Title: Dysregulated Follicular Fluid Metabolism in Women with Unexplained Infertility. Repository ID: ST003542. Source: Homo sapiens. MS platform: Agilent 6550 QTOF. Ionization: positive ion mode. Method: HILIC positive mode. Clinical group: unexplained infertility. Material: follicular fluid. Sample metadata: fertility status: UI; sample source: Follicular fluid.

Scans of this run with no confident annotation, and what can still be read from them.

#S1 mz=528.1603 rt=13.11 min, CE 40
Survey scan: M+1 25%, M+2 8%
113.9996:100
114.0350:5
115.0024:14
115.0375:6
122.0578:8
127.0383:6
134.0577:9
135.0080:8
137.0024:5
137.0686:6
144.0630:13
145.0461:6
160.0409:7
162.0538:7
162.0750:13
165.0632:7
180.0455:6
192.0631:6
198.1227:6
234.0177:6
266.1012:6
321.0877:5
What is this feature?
By mass alone: 127.0383 C6H7O3+, 115.0375 C5H7O3+.

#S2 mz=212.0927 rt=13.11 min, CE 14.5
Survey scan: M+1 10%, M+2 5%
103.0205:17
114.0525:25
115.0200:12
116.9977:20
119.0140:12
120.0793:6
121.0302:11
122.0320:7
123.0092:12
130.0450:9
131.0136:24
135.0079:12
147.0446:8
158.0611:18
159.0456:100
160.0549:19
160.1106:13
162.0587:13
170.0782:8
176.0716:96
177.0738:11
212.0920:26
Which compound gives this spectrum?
Precursor loses 2 H2O to 176.0716, 3 H2O to 158.0611, C3H9NO2 to 121.0302. By mass alone: 120.0793 C8H10N+. Ranked ion formulas (unconfirmed): C7H18NO4S+ (score 0.29, explains 40%).

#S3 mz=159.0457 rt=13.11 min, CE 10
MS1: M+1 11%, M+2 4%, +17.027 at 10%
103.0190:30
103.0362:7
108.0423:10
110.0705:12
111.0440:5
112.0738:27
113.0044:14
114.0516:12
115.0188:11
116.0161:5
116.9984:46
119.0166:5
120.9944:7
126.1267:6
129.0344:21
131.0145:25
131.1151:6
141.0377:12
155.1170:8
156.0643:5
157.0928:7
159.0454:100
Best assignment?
Precursor loses C2H4 to 131.0145, CH2O to 129.0344, C3H6 to 116.9984, C2H6O to 113.0044. By mass alone: 111.0440 C6H7O2+.

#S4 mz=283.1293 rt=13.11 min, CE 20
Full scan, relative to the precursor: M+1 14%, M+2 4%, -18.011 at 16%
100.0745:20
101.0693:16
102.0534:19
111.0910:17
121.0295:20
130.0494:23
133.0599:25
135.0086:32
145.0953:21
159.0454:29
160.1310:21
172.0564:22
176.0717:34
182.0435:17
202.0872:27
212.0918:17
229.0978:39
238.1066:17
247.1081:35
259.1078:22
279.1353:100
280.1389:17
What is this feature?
Ion C10H23N2O5S+, likely [M+H]+ of C10H22N2O5S; structure open. This scan alone may not settle the call.
Annotated peaks: 247.1081 = C10H19N2O3S+ (2 H2O lost); 229.0978 = C10H17N2O2S+ (3 H2O lost); 202.0872 = C9H16NO2S+ (CH7NO3 lost); 176.0717 = C7H14NO2S+; 160.1310 = C8H18NO2+; 159.0454 = C7H11O2S+; 145.0953 = C6H13N2O2+; 133.0599 = C4H9N2O3+; 130.0494 = C5H8NO3+; 111.0910 = C6H11N2+; 102.0534 = C4H8NO2+; 101.0693 = C4H9N2O+; 100.0745 = C5H10NO+

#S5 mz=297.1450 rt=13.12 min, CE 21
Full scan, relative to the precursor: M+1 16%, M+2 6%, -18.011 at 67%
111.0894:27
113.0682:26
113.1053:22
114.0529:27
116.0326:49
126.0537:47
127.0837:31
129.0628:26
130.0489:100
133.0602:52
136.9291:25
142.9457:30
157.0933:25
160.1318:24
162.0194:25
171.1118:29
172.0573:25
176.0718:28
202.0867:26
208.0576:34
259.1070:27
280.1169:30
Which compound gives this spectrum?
By mass alone: 130.0489 C5H8NO3+. Ranked ion formulas (unconfirmed): C11H25N2O5S+ (score 0.27, explains 41%).

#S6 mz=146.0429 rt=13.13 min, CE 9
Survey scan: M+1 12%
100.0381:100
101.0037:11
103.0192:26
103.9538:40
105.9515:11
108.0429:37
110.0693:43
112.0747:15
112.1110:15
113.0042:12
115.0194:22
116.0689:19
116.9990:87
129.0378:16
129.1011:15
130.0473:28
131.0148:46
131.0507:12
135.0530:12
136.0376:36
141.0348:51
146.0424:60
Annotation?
Precursor loses CH2O2 to 100.0381. By mass alone: 100.0381 C4H6NO2+.

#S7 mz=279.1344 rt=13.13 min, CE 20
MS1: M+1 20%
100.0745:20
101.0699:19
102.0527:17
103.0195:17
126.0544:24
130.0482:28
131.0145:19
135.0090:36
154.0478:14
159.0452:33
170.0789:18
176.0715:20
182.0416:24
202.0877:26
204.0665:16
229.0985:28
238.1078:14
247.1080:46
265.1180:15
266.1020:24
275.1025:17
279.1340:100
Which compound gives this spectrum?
Precursor loses CH4O to 247.1080. Ranked ion formulas (unconfirmed): C11H23N2O4S+ (score 0.69, explains 77%). If right, neutral C11H22N2O4S, [M+H]+. Under C11H23N2O4S+: assigned ions: 265.1180 C10H21N2O4S+, 247.1080 C10H19N2O3S+, 238.1078 C9H20NO4S+, 229.0985 C10H17N2O2S+, 204.0665 C8H14NO3S+, 202.0877 C9H16NO2S+, 176.0715 C7H14NO2S+, 170.0789 C8H12NO3+, 159.0452 C7H11O2S+, 131.0145 C5H7O2S+, 130.0482 C5H8NO3+, 126.0544 C6H8NO2+, 103.0195 C4H7OS+, 101.0699 C4H9N2O+, 100.0745 C5H10NO+.

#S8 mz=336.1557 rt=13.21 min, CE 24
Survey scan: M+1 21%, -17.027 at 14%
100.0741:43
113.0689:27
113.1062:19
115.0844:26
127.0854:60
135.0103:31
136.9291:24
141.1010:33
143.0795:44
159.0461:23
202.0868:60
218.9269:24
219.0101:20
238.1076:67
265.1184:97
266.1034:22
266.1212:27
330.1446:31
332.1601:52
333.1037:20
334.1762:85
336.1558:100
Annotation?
By mass alone: 143.0795 C6H11N2O2+, 113.1062 C6H13N2+.

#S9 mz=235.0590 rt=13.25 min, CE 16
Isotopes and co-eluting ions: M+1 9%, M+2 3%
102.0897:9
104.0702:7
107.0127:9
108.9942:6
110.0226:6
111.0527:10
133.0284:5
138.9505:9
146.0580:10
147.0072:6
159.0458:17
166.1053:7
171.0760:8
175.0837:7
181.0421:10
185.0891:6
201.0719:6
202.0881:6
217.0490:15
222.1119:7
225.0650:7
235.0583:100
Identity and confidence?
Precursor loses H2O to 217.0490, H2S to 201.0719. By mass alone: 110.0226 C5H4NO2+, 104.0702 C4H10NO2+.

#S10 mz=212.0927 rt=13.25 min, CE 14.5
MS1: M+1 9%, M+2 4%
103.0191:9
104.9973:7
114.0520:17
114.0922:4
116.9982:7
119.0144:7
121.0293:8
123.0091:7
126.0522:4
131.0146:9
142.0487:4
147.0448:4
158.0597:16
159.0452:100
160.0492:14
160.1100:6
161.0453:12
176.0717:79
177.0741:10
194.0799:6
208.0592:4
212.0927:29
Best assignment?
Precursor loses 2 H2O to 176.0717. Ranked ion formulas (unconfirmed): C7H18NO4S+ (score 0.55, explains 35%). If right, neutral C7H17NO4S, [M+H]+. Under C7H18NO4S+: assigned ions: 176.0717 C7H14NO2S+, 159.0452 C7H11O2S+, 131.0146 C5H7O2S+, 123.0091 C3H7O3S+, 119.0144 C4H7O2S+.

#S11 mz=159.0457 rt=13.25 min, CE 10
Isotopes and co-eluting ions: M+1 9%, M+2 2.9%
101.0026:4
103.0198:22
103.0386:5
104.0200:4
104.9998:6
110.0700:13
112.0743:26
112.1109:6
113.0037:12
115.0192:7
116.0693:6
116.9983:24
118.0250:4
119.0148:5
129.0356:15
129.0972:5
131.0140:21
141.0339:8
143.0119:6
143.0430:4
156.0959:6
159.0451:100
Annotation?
Precursor loses C2H4 to 131.0140, CH2O to 129.0356, C3H6 to 116.9983, C2H6O to 113.0037. By mass alone: 110.0700 C5H8N3+.

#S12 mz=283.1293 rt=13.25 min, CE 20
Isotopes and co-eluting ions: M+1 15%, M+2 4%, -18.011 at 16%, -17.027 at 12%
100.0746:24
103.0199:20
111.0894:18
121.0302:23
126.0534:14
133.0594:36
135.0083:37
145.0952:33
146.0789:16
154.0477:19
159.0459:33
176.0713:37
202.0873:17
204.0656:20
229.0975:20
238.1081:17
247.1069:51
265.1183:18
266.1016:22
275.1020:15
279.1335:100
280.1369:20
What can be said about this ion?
Reads as metal adduct ion.

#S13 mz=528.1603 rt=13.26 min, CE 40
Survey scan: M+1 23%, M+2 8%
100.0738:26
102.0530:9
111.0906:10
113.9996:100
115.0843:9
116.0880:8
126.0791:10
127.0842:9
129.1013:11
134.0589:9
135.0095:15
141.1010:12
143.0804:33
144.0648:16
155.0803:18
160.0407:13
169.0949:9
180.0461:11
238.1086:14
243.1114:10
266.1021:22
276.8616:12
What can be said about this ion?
By mass alone: 144.0648 C6H10NO3+, 143.0804 C6H11N2O2+, 129.1013 C6H13N2O+, 111.0906 C6H11N2+.

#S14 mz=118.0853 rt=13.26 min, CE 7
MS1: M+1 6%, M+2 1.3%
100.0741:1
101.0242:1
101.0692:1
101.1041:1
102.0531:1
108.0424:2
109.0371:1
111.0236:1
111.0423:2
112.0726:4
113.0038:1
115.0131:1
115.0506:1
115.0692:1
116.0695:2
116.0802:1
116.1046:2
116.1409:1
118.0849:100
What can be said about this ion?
Best ion formula, uncertain: C5H12NO2+.

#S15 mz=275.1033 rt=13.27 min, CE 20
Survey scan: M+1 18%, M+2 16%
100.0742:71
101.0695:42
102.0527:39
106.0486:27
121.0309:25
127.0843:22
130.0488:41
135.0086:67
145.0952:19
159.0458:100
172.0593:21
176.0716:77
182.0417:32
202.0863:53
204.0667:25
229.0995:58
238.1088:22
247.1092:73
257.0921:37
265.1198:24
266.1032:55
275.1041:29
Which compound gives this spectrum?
Precursor loses H2O to 257.0921, CO to 247.1092. By mass alone: 145.0952 C6H13N2O2+, 130.0488 C5H8NO3+, 106.0486 C3H8NO3+, 101.0695 C4H9N2O+. Ranked ion formulas (unconfirmed): C11H19N2O4S+ (score 0.45, explains 63%).

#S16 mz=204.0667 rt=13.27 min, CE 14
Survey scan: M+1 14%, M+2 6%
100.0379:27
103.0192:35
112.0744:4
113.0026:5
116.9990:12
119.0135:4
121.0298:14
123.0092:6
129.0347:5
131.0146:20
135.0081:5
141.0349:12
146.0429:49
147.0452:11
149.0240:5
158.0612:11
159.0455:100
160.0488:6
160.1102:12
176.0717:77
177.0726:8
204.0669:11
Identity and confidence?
Precursor loses CO to 176.0717, CH3NO to 159.0455, CH2O2 to 158.0612. By mass alone: 100.0379 C4H6NO2+.

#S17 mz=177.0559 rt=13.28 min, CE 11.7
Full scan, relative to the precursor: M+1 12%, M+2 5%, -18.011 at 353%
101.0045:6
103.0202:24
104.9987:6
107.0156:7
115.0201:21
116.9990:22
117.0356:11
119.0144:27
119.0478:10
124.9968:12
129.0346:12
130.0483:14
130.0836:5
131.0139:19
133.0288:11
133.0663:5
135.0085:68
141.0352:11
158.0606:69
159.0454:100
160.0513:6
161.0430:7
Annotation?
Probably not a sample metabolite as such: iron adduct ion, FeC6H17O2+. This scan alone may not settle the call.

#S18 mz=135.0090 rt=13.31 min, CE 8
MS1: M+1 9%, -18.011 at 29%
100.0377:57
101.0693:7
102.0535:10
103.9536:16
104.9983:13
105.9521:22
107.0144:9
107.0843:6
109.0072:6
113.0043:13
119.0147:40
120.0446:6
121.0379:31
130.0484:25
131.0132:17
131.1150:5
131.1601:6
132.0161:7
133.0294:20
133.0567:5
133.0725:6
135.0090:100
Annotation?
Precursor loses CO to 107.0144, CH2O to 104.9983.

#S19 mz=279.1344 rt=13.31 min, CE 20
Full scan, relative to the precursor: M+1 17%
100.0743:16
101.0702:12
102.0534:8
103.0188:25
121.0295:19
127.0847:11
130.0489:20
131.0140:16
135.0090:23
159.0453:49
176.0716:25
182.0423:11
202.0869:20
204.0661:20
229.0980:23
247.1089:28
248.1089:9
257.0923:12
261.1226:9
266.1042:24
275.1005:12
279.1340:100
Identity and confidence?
Precursor loses H2O to 261.1226, CH4O to 247.1089. By mass alone: 130.0489 C5H8NO3+, 102.0534 C4H8NO2+, 101.0702 C4H9N2O+.

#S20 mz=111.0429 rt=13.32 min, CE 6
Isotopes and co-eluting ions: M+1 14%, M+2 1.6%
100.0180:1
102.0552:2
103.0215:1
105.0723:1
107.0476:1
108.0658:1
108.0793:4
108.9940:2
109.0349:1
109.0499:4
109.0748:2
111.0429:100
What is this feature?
Best ion formula, uncertain: C6H7O2+. Possibly formed in the source.

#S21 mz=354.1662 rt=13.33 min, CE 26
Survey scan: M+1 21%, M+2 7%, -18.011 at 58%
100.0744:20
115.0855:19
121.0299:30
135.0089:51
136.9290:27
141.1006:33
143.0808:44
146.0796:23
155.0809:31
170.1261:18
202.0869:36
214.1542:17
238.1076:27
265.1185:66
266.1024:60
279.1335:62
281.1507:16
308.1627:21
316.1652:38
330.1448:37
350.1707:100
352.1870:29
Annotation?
Precursor loses C2H5NO2 to 279.1335. By mass alone: 146.0796 C6H12NO3+, 115.0855 C5H11N2O+.

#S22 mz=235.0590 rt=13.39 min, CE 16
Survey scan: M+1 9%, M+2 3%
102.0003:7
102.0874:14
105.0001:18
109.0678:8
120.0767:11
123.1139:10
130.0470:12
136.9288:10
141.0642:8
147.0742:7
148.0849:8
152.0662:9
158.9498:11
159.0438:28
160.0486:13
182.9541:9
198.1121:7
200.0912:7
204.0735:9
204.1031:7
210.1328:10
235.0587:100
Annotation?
By mass alone: 141.0642 C6H9N2O2+.
